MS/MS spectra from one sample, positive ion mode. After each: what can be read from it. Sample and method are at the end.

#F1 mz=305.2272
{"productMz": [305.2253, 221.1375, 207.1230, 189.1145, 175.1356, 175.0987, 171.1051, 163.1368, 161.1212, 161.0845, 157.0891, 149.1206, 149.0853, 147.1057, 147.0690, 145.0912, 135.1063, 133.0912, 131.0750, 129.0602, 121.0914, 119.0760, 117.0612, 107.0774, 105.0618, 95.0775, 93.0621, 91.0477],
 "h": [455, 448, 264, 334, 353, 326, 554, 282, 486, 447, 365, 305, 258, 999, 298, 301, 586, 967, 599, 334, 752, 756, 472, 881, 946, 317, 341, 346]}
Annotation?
No annotation. RT = 518 s

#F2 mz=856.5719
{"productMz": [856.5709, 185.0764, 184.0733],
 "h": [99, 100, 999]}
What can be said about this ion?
Tentative composition C46H83NO11P+. Confidence 0.64. RT = 596 s

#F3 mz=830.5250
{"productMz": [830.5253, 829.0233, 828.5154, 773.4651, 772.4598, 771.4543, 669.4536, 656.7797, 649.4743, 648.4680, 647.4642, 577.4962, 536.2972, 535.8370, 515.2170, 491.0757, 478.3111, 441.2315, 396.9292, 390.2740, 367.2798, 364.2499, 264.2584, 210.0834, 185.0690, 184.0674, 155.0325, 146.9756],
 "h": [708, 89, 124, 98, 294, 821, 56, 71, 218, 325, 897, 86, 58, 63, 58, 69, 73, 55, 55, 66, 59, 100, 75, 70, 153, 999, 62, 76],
 "assignment": ["C45H78NNaO9P+ (precursor)", "", "", "", "", "C42H69NaO9P+ (C3H9N lost)", "", "", "", "", "", "", "", "", "C26H37NaO7P+", "", "", "", "", "", "", "", "", "", "", "", "C7H7O4+", ""]}
What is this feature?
Tentative composition C45H78NNaO9P+. Confidence 0.59. RT = 449 s

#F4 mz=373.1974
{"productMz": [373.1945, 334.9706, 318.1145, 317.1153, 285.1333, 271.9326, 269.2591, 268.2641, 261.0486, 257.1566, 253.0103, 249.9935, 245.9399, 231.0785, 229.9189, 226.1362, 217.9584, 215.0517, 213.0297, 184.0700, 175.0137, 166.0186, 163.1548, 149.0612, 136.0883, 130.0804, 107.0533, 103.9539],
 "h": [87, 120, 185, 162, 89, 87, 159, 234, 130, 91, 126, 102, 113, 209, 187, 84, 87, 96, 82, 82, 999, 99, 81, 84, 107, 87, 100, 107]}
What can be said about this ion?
Tentative composition C20H30NaO5+. A better scan would help confirm this. Some main peaks are unassigned, so the spectrum may be mixed. RT = 291 s

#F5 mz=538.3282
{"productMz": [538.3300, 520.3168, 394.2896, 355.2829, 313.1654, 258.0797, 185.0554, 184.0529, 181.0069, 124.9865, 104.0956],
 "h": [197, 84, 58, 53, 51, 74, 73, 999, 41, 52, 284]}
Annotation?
Candidate ion formulas, none certain: C26H53NO6PS+, score 0.36; C28H48N3O5S+, score 0.14. RT = 436 s

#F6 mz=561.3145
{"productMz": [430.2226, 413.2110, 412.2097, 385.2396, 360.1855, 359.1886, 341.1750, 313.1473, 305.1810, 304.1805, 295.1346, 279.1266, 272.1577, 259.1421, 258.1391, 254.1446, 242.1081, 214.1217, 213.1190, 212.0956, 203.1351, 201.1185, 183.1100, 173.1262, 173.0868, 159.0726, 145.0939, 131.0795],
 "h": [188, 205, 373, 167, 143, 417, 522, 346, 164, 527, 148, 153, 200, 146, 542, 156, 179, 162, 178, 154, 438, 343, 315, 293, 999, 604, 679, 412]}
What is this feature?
By mass alone: 131.0795 C5H11N2O2+. RT = 153 s

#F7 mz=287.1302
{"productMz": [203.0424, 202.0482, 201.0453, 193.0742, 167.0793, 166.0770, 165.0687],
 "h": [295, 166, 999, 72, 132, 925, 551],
 "assignment": ["", "", "C13H10Cl+ (C4H10N2 lost)", "", "", "", "C13H9+"]}
What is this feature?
[M+H]+ of C17H19ClN2; probably 1-[(4-Chlorophenyl)phenylmethyl]piperazine, Clc1ccc(C(c2ccccc2)N2CCNCC2)cc1 or a near isomer. Confidence 0.75. RT = 206 s.
Chance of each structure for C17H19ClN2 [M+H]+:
  1-[(4-Chlorophenyl)phenylmethyl]piperazine, Clc1ccc(C(c2ccccc2)N2CCNCC2)cc1, p=0.43
  not listed, p=0.57

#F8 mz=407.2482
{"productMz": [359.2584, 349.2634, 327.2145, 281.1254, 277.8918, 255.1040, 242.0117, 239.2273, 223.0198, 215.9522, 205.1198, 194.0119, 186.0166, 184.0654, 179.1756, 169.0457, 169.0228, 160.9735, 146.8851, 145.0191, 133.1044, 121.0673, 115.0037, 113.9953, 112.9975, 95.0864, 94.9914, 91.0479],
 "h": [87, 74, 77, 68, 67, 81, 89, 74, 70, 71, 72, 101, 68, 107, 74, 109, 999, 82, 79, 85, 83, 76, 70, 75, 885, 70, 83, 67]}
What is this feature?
By mass alone: 169.0228 C6H5N2O4+, 95.0864 C7H11+. RT = 399 s

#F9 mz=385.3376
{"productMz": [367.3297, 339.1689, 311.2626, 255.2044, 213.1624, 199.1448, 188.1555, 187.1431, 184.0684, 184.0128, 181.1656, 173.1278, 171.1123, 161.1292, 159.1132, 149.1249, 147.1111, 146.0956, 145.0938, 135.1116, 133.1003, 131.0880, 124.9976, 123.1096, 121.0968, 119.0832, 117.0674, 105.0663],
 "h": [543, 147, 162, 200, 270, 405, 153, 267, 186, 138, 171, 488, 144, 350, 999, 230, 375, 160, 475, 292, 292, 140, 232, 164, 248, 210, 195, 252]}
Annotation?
By mass alone: 147.1111 C6H15N2O2+, 135.1116 C5H15N2O2+, 133.1003 C10H13+. RT = 552 s

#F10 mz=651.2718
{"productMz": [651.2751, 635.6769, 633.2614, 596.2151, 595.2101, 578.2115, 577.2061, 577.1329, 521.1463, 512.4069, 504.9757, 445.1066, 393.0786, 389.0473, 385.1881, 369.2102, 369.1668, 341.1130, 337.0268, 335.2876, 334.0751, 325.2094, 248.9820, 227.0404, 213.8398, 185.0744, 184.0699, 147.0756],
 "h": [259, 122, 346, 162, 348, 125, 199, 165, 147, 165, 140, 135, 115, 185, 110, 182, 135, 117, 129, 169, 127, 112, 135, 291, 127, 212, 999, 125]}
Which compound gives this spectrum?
Mass differences fit H2O to 633.2614, C4H8 to 595.2101. RT = 531 s

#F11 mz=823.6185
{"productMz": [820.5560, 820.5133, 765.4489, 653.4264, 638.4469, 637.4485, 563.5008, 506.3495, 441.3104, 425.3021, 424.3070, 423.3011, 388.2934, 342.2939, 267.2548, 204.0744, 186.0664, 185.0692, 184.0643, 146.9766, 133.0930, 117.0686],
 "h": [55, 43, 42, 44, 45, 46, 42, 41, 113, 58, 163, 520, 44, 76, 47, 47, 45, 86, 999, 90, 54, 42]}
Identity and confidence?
Tentative composition C46H88NaO10+. A better scan would help confirm this. Some main peaks are unassigned, so the spectrum may be mixed. RT = 576 s

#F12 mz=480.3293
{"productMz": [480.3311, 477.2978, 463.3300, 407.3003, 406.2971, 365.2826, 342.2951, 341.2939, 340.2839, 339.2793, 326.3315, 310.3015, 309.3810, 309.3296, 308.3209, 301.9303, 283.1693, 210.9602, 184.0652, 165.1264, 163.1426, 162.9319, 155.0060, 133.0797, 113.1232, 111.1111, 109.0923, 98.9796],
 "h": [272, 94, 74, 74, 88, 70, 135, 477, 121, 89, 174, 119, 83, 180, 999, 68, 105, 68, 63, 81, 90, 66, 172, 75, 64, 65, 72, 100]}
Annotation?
By mass alone: 163.1426 C7H19N2O2+. RT = 450 s

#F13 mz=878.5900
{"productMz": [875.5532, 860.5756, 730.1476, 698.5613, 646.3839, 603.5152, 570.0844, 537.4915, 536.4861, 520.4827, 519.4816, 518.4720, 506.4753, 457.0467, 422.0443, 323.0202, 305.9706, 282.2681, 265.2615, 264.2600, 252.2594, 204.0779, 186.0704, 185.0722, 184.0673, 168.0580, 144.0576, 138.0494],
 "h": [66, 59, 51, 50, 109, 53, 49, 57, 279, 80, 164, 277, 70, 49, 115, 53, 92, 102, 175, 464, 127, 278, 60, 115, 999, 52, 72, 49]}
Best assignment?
Tentative composition C47H86NNaO10P+. This ion alone may not settle the call. RT = 534 s

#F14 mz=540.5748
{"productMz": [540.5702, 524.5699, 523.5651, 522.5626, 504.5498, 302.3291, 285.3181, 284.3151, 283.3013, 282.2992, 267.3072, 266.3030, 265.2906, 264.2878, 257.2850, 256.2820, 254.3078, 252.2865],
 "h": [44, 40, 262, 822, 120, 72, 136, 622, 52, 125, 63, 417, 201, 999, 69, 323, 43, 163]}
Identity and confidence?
Mass differences fit H2O to 522.5626, 2 H2O to 504.5498. RT = 776 s

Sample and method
Species: Homo sapiens
Acquired on: maXis
Run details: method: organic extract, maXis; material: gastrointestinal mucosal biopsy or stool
Title: Human dataset
Repository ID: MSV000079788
